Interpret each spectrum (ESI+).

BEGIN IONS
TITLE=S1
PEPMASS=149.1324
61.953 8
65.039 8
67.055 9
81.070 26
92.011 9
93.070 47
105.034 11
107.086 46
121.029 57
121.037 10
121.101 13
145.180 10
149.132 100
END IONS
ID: Composition C11H17+; not identified further. Estimated probability 1.00. tR 1245 s.
Peaks: 65.039 C5H5+ loss of C6H12; 67.055 C5H7+ loss of C6H10; 81.070 C6H9+ loss of C5H8; 93.070 C7H9+ loss of C4H8; 107.086 C8H11+ loss of C3H6; 121.101 C9H13+ loss of C2H4; 149.132 precursor

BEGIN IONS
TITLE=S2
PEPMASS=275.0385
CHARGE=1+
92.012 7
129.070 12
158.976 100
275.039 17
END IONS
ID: Tentative composition C16H13Cl2+. Estimated probability 0.75. tR 1248 s.
Peaks: 129.070 C10H9+ loss of C6H4Cl2; 158.976 C7H5Cl2+ loss of C9H8; 275.039 precursor

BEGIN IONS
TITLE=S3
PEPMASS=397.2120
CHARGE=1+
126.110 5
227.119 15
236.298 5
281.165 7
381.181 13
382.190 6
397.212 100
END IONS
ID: [M+H]+ of C23H28N2O4; best candidate, uncertain: CCC1CN2CCc3c([nH]c4cccc(OC)c34)C2=CC1C(=COC)C(=O)OC. Estimated probability 0.55. tR 1249 s.
Chance of each structure for C23H28N2O4 [M+H]+: CCC1CN2CCc3c([nH]c4cccc(OC)c34)C2=CC1C(=COC)C(=O)OC: 0.55; other: 0.45
Peaks: 227.119 C14H15N2O+ loss of C9H14O3; 281.165 C18H21N2O+ loss of C5H8O3; 382.190 C22H26N2O4+•; 397.212 precursor

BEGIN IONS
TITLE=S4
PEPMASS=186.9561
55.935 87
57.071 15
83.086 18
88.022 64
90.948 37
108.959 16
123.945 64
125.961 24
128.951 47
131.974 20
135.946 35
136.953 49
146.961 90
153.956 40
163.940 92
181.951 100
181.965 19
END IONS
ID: Reads as inorganic or metal-containing ion. Estimated probability 0.80. tR 1253 s.

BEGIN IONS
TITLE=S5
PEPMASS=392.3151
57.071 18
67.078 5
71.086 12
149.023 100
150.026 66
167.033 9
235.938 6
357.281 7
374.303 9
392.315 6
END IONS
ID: Composition C24H42NO3+; not identified further. A better scan would help confirm this. Estimated probability 0.92. tR 1253 s.
Peaks: 57.071 C4H9+; 71.086 C5H11+; 149.023 C8H5O3+; 357.281 C24H37O2+ loss of H2O + NH3; 392.315 precursor

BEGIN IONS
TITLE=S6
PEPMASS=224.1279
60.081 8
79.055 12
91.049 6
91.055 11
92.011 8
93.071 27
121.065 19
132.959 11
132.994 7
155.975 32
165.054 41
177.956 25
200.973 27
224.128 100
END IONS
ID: Tentative composition C12H18NO3+. Estimated probability 0.82. tR 1254 s.
Peaks: 60.081 C3H10N+ loss of C9H8O3; 79.055 C6H7+ loss of C6H11NO3; 91.055 C7H7+ loss of C5H11NO3; 93.071 C7H9+ loss of C5H9NO3; 121.065 C8H9O+ loss of C4H9NO2; 165.054 C9H9O3+ loss of C3H9N; 224.128 precursor

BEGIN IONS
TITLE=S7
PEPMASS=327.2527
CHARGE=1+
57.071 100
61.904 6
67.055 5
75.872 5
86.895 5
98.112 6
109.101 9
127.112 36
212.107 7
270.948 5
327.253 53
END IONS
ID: Tentative composition C19H35O4+. tR 1256 s.
Peaks: 57.071 C4H9+; 67.055 C5H7+; 109.101 C8H13+; 127.112 C8H15O+; 327.253 precursor

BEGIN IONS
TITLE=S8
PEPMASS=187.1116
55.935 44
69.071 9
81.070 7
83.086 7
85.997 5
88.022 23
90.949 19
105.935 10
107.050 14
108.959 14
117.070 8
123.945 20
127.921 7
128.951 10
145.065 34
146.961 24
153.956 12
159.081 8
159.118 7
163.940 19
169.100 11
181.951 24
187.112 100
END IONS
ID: Tentative composition C13H15O+. The call may need more than this one scan. tR 1261 s.

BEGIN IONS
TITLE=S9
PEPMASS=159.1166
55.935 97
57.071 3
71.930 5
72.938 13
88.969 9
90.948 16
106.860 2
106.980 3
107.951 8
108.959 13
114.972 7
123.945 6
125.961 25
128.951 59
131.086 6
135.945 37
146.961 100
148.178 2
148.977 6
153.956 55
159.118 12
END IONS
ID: Reads as inorganic or metal-containing ion. Estimated probability 0.80. tR 1263 s.

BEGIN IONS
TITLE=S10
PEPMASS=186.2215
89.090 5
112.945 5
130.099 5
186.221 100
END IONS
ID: Tentative composition C12H28N+. tR 1265 s.

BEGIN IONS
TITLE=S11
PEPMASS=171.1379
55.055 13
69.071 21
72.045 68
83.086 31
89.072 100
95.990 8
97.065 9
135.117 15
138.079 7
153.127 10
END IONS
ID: Ion C10H19O2+, likely [M+H]+ of C10H18O2; structure open. tR 1266 s.

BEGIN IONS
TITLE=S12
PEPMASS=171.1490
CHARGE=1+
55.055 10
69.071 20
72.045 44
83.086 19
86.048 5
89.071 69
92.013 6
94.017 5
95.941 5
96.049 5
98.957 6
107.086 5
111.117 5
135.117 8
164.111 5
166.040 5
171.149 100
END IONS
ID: [M+H]+ of C9H18N2O; best candidate, uncertain: 3-Cyclohexyl-1,1-dimethylurea, CN(C)C(=O)NC1CCCCC1. Estimated probability 0.59. tR 1269 s.
Chance of each structure for C9H18N2O [M+H]+: 3-Cyclohexyl-1,1-dimethylurea, CN(C)C(=O)NC1CCCCC1: 0.59; other: 0.41
Peaks: 55.055 C4H7+ loss of C5H12N2O; 69.071 C5H9+ loss of C4H10N2O; 72.045 C3H6NO+ loss of C6H13N; 83.086 C6H11+ loss of C3H8N2O; 89.071 C3H9N2O+ loss of C6H10; 107.086 C8H11+ loss of CH8N2O; 111.117 C8H15+ loss of CH4N2O; 171.149 precursor

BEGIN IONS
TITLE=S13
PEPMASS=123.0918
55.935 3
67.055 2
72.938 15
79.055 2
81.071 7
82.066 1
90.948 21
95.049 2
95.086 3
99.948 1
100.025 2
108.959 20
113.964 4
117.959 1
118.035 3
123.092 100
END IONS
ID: Tentative composition C7H11N2+. The call may need more than this one scan. tR 1269 s.

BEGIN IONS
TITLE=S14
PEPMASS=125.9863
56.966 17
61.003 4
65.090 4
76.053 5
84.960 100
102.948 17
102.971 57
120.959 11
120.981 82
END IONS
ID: Reads as inorganic or metal-containing ion. Estimated probability 0.80. tR 1271 s.

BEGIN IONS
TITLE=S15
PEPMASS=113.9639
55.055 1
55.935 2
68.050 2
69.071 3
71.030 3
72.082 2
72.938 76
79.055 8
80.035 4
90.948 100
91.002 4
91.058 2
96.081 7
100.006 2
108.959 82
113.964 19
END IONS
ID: Probably not a sample metabolite as such: iron adduct ion, FeC2H4NO+. Estimated probability 0.97. tR 1271 s.

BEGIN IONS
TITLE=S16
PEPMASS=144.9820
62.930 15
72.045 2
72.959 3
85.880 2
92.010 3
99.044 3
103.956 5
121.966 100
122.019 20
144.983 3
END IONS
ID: Reads as inorganic or metal-containing ion. Estimated probability 0.80. tR 1274 s.

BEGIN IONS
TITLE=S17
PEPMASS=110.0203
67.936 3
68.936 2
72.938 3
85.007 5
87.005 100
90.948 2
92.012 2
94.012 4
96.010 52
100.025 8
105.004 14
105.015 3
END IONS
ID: Probably not a sample metabolite as such: magnesium adduct ion, MgC2H4N3O+. Estimated probability 0.92. tR 1276 s.

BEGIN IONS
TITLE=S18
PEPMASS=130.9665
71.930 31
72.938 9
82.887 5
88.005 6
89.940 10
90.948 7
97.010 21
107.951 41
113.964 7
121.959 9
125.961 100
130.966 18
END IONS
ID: Reads as inorganic or metal-containing ion. Estimated probability 0.80. tR 1278 s.

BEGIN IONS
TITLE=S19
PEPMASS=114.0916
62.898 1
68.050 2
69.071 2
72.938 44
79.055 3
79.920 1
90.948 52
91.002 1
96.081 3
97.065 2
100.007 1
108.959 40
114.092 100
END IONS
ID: Tentative composition C6H12NO+. Much of the strong signal is not assigned to this ion. tR 1283 s.

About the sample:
Instrument: Q Exactive
Method: iterative inclusion list acquisition
Material: sewage sludge
Data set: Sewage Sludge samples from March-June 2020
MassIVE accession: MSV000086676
